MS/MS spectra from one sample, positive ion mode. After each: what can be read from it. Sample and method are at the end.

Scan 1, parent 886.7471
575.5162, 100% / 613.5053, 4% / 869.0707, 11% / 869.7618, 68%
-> Ion formula probably C55H100NO7+. This scan alone may not settle the call. RT 1580 s.

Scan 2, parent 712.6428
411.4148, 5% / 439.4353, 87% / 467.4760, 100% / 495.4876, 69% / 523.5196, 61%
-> Ion formula probably C43H86NO6+. This scan alone may not settle the call. RT 1559 s.

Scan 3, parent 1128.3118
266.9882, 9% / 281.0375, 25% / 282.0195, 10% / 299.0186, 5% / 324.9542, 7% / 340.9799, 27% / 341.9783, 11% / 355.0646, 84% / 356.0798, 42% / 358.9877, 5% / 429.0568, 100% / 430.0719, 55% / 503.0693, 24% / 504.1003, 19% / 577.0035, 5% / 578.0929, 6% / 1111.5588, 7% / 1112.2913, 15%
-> Likely siloxane background ion. This scan alone may not settle the call. Estimated probability 0.93. RT 1529 s.

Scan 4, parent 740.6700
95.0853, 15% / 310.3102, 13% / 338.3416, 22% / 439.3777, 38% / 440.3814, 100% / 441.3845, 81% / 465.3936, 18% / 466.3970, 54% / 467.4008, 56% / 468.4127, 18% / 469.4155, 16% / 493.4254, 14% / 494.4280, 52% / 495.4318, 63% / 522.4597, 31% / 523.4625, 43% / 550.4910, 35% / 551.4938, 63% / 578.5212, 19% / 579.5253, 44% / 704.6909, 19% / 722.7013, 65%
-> Low-mass fragments fit 95.0853 C7H11+. RT 1563 s.

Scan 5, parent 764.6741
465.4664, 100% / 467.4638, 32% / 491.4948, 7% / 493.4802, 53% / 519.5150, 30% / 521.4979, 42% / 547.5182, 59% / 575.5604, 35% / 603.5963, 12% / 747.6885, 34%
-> Composition C47H90NO6+; not identified further. This scan alone may not settle the call. RT 1562 s.

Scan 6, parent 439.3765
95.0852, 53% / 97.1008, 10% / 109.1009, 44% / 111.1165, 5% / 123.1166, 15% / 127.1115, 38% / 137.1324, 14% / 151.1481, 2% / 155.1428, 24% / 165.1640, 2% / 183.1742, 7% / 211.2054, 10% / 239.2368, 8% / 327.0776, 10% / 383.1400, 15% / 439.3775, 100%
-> Ion formula probably C27H51O4+. Likely class: Glycerolipids. Estimated probability 0.80. RT 1563 s.

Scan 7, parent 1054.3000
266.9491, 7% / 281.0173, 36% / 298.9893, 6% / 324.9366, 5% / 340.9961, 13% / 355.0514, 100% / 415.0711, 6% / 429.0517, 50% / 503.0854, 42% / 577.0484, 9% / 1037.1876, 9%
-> Likely siloxane background ion. This scan alone may not settle the call. Estimated probability 0.93. RT 1507 s.

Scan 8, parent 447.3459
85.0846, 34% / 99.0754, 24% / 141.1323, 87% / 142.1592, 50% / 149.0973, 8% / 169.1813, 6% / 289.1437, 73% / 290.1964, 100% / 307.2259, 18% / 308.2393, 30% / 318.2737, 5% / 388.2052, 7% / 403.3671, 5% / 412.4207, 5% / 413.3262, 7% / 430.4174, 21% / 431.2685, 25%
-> Ion formula probably C28H47O4+. Much of the strong signal is not assigned to this ion. RT 1542 s.

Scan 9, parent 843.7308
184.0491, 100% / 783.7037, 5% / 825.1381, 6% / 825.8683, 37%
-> Probably SM 44:1;O2, C49H99N2O6P, as [M+H]+. This scan alone may not settle the call. Estimated probability 0.84. RT 1511 s.

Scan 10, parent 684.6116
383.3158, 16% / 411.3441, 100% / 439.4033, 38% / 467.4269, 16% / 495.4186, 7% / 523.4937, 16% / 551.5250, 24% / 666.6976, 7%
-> Ion formula probably C41H82NO6+. RT 1525 s.

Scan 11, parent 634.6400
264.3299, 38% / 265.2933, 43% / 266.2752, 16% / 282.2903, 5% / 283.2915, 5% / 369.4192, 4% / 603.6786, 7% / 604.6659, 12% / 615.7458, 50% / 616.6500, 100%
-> Likely inorganic or metal-containing ion. Estimated probability 0.80. RT 1521 s.

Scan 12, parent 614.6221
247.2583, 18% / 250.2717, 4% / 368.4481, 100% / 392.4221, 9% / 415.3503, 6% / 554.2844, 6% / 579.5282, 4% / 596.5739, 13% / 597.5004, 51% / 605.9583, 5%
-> Ion formula probably C42H80NO+. This scan alone may not settle the call. RT 1524 s.

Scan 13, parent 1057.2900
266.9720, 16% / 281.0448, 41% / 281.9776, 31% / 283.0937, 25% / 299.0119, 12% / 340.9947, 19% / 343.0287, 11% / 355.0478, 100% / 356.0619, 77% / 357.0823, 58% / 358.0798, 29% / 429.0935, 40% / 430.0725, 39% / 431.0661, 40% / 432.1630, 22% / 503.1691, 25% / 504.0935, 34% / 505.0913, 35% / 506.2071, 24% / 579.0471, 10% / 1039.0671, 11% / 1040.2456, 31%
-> Likely siloxane background ion. This scan alone may not settle the call. Estimated probability 0.93. RT 1508 s.

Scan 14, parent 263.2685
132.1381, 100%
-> Ion formula probably C14H35N2O2+. Estimated probability 0.74. RT 1517 s.

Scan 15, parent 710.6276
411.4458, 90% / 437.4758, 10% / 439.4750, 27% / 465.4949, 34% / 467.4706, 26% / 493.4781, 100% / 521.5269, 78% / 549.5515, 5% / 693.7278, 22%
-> Composition C43H84NO6+; not identified further. This scan alone may not settle the call. RT 1517 s.

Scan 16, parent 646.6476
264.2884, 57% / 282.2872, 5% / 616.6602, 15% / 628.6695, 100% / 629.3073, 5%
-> Ion formula probably C43H84NO2+. This scan alone may not settle the call. Much of the strong signal is not assigned to this ion. RT 1547 s.

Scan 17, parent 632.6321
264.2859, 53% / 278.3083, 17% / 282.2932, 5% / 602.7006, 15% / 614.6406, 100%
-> Ion formula probably C42H82NO2+. This scan alone may not settle the call. Much of the strong signal is not assigned to this ion. RT 1513 s.

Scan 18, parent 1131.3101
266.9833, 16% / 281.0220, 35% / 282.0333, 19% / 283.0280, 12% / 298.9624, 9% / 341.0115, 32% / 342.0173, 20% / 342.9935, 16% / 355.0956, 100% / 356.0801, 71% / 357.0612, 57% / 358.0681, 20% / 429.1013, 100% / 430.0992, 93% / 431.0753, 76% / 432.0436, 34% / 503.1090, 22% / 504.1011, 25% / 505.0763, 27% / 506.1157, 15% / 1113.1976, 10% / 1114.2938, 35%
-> Likely siloxane background ion. This scan alone may not settle the call. Estimated probability 0.93. RT 1530 s.

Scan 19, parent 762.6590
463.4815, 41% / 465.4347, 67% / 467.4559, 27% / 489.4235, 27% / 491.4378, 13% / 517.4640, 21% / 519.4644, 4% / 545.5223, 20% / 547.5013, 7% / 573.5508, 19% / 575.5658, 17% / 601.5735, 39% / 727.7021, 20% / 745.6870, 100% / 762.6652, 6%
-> Composition C47H88NO6+; not identified further. This scan alone may not settle the call. RT 1534 s.

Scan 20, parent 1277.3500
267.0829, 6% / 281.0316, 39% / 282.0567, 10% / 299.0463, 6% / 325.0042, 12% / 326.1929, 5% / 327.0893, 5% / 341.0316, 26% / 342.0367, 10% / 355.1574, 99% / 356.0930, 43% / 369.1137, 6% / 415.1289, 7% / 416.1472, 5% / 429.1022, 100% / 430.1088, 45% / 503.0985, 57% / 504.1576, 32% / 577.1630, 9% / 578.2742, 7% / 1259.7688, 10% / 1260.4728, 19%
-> Likely siloxane background ion. This scan alone may not settle the call. Estimated probability 0.93. RT 1569 s.

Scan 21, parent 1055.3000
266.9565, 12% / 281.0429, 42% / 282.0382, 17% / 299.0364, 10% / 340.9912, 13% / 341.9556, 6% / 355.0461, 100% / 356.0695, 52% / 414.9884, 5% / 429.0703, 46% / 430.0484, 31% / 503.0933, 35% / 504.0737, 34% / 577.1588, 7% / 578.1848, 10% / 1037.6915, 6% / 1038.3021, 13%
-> Likely siloxane background ion. This scan alone may not settle the call. Estimated probability 0.91. RT 1507 s.

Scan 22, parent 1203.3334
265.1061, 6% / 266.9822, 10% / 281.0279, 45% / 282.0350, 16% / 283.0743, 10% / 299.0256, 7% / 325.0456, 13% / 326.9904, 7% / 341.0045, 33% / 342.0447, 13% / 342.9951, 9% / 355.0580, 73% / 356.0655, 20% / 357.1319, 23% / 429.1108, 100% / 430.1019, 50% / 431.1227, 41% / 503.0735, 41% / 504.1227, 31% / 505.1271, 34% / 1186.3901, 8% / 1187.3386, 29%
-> Likely siloxane background ion. This scan alone may not settle the call. Estimated probability 0.93. RT 1550 s.

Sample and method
Organism or sample type: Homo sapiens
MS platform: LTQ Velos ETD
Method: LC-MS/MS lipidomics, positive mode
Material: blood plasma
Data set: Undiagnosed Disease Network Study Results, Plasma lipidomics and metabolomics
